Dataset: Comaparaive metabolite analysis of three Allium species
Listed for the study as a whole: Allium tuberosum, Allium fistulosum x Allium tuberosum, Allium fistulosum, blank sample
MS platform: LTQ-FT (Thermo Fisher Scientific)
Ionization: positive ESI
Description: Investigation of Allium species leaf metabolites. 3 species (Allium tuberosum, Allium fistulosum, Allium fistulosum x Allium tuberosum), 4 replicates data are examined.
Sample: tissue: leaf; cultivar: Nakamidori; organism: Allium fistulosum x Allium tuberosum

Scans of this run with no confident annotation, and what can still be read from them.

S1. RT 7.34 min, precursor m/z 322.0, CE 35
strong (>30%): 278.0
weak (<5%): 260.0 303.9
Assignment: Likely inorganic or metal-containing ion.

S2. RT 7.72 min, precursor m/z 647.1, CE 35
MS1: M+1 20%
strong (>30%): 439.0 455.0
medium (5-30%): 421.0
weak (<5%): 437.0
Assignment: Likely inorganic or metal-containing ion.

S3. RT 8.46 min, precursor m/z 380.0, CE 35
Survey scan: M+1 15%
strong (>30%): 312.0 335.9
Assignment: Likely inorganic or metal-containing ion.

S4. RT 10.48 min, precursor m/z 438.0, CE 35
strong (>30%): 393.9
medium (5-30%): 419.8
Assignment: Likely inorganic or metal-containing ion. A better scan would help confirm this.

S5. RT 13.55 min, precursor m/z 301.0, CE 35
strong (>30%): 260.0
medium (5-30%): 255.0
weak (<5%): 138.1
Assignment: Likely inorganic or metal-containing ion.

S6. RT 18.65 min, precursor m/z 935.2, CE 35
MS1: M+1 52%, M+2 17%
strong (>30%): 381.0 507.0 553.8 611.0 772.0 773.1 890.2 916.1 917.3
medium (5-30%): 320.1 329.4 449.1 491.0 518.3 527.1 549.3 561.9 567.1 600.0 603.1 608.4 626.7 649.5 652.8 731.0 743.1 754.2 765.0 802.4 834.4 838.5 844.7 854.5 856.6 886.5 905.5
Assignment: Ion formula probably C42H47O24+.

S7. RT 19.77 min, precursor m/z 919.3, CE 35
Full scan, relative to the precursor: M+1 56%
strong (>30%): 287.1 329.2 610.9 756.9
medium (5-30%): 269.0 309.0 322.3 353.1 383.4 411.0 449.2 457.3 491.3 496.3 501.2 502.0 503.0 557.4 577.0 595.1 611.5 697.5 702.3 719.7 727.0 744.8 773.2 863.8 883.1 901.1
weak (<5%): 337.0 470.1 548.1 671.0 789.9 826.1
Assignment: Ion formula probably C42H47O23+. A better scan would help confirm this.

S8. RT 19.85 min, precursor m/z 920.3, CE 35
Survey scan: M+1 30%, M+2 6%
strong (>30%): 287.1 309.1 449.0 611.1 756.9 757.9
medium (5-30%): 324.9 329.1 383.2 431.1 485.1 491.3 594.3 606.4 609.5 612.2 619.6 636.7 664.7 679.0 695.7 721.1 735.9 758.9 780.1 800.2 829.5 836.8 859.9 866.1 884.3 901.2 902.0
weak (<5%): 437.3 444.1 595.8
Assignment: Ion formula probably C42H47O23+. What was isolated is the M+1 isotope of that ion.

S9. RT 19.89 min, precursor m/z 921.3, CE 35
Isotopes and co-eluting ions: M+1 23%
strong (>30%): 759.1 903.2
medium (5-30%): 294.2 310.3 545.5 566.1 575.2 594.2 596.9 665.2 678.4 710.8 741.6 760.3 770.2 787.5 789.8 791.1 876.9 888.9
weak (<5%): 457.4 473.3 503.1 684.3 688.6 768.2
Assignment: Ion formula probably C42H47O23+. What was isolated is the M+2 isotope of that ion.

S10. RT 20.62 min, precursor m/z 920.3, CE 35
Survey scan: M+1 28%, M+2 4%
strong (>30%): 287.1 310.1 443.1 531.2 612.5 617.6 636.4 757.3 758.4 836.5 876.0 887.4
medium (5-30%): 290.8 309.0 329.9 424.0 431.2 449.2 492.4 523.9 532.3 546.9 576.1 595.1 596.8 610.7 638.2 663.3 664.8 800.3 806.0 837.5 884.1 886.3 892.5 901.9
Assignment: Ion formula probably C42H47O23+. What was isolated is the M+1 isotope of that ion.

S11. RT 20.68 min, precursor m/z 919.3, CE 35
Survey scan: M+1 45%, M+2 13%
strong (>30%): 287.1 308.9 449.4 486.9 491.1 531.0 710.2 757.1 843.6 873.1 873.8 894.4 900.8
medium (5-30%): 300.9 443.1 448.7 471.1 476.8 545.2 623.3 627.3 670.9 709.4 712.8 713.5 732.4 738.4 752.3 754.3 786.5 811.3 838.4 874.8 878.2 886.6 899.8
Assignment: Ion formula probably C42H47O23+. A better scan would help confirm this.

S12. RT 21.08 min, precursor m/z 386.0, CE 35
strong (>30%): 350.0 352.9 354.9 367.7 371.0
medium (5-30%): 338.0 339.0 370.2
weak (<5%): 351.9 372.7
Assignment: Likely inorganic or metal-containing ion.

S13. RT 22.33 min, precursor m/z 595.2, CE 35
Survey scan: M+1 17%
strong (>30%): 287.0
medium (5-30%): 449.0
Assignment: Tentatively Cyanidin-3-O-rutinoside, CC1OC(OCC2OC(Oc3cc4c(O)cc(O)cc4[o+]c3-c3ccc(O)c(O)c3)C(O)C(O)C2O)C(O)C(O)C1O or a related isomer (C27H31O15, [M]+). A better scan would help confirm this.
Possible structures (probability): Cyanidin-3-O-rutinoside, CC1OC(OCC2OC(Oc3cc4c(O)cc(O)cc4[o+]c3-c3ccc(O)c(O)c3)C(O)C(O)C2O)C(O)C(O)C1O as [M]+, p=0.52 | kaempferol-3-O-rutinoside, CC1OC(OCC2OC(Oc3c(-c4ccc(O)cc4)oc4cc(O)cc(O)c4c3=O)C(O)C(O)C2O)C(O)C(O)C1O as [M+H]+, p=0.04 | something else, p=0.44

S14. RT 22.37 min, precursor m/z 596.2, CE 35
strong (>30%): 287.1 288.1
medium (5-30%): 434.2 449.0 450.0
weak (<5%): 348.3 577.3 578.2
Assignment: Ion formula probably C27H31O15+. What was isolated is the M+1 isotope of that ion.

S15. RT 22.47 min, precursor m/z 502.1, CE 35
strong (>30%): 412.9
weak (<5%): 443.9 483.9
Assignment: Likely inorganic or metal-containing ion.

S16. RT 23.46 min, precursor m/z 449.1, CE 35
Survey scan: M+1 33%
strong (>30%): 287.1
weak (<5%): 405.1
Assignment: Ion formula probably C21H21O11+. A better scan would help confirm this.
